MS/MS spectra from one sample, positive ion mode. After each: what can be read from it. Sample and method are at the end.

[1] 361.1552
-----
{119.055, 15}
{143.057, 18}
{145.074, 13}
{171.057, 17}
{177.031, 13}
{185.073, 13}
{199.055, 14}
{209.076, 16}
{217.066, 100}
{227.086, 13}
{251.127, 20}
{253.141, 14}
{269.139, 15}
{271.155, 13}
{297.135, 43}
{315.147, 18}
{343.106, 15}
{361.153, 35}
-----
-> Ion C19H22FN2O4+, likely [M+H]+ of C19H21FN2O4; structure open. This scan alone may not settle the call. (p = 0.73). tR 198 s.
Fragment ions: 361.153 C19H22FN2O4+ (precursor) | 315.147 C18H21NO4+• | 297.135 C18H19NO3+• | 217.066 C13H10FO2+ | 209.076 C15H10F+ | 185.073 C8H10FN2O2+ | 177.031 C5H6FN2O4+ | 171.057 C7H8FN2O2+
Structure candidates for C19H21FN2O4 [M+H]+, most likely first: nadifloxacin, CC1CCc2c(N3CCC(O)CC3)c(F)cc3c(=O)c(C(=O)O)cn1c23 0.25 | CC1C(=O)Cc2c(N3CCC(O)CC3)c(F)cc3c2N1C=CC3C(=O)O 0.05 | other 0.70

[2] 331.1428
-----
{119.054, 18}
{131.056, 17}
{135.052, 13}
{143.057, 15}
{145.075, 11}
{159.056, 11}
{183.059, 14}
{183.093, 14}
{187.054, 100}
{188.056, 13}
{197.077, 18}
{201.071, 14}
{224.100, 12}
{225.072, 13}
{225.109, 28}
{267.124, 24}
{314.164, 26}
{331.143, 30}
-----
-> No formula scored well. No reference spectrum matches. tR 202 s.

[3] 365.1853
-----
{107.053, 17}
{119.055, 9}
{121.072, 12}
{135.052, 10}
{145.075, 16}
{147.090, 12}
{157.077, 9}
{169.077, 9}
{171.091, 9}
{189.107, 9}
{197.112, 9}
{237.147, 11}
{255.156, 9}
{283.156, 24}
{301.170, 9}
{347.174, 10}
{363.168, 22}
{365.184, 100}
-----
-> Best ion formula, uncertain: C22H25N2O3+. This scan alone may not settle the call. tR 204 s.

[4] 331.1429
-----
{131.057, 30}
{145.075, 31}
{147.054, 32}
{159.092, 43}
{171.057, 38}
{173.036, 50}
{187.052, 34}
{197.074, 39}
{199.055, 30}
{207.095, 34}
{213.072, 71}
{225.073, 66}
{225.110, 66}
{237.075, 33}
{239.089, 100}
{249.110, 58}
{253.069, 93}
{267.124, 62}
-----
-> No formula scored well. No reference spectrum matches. tR 205 s.

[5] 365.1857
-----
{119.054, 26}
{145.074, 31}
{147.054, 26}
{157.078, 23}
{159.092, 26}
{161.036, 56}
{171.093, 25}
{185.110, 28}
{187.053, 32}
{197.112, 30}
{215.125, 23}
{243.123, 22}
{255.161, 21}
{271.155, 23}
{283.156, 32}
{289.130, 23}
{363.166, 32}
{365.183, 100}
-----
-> No formula scored well. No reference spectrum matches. tR 205 s.

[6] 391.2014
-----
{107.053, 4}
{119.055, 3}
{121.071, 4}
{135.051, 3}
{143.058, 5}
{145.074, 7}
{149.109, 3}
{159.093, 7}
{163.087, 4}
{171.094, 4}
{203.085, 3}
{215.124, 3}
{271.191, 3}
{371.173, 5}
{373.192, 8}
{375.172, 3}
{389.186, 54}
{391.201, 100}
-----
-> Best ion formula, uncertain: C24H27N2O3+. This scan alone may not settle the call. tR 207 s.

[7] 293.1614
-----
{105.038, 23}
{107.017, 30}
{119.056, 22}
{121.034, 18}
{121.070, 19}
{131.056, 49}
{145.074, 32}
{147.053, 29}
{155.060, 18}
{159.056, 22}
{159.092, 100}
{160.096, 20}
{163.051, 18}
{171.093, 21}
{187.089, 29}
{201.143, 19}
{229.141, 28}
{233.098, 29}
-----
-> No formula scored well. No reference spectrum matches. tR 207 s.

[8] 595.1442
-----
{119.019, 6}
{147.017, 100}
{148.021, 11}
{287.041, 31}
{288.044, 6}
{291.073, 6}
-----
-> No formula scored well. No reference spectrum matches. tR 208 s.

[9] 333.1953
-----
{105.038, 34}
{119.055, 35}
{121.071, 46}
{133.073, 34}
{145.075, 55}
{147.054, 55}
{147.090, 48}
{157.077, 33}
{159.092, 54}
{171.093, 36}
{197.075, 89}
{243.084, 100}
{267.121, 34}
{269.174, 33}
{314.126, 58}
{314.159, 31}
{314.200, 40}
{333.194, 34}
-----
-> No formula scored well. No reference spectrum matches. tR 208 s.

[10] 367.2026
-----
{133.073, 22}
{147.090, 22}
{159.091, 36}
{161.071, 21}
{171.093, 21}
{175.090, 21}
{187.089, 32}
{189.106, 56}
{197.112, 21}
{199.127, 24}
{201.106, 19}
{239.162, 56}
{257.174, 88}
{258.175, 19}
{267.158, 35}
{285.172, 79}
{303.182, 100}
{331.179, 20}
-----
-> Best ion formula, uncertain: C22H27N2O3+. Much of the strong signal is not assigned to this ion. tR 210 s.

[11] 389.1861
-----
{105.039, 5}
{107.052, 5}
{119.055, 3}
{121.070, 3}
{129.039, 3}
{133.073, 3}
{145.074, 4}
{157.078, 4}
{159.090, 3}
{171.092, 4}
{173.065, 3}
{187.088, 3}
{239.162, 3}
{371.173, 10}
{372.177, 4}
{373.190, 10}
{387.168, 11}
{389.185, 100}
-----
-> Best ion formula, uncertain: C24H25N2O3+. This scan alone may not settle the call. tR 211 s.

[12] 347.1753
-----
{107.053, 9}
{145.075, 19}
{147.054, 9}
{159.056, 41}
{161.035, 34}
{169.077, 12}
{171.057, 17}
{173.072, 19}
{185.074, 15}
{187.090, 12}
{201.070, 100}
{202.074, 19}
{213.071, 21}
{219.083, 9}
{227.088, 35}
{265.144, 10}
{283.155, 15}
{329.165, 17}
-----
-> Neutral losses: H2O to 329.165. No formula scored well. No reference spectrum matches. tR 216 s.

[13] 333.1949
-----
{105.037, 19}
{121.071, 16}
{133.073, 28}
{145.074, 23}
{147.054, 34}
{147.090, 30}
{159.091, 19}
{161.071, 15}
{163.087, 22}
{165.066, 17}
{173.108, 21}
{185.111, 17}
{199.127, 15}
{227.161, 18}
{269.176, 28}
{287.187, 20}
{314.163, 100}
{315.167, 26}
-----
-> No formula scored well. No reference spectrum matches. tR 217 s.

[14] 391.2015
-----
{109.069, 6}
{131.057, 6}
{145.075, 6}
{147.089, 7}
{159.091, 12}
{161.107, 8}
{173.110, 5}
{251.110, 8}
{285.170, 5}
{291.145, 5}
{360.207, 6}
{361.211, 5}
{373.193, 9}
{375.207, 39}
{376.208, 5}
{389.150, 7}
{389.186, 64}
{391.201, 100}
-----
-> Best ion formula, uncertain: C24H27N2O3+. This scan alone may not settle the call. tR 217 s.

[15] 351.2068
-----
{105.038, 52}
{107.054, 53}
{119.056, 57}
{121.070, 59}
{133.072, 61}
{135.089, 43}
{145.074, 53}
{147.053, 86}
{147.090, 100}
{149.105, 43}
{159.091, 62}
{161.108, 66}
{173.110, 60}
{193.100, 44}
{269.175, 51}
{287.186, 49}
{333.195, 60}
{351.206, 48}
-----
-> Neutral losses: H2O to 333.195. No formula scored well. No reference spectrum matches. tR 221 s.

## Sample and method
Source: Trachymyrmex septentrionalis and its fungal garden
MS platform: impact HD
Extract: dichloromethane:methanol 2:1
Latitude and longitude as deposited: 34.93 N, 79.35 W
Material: fungus garden
Data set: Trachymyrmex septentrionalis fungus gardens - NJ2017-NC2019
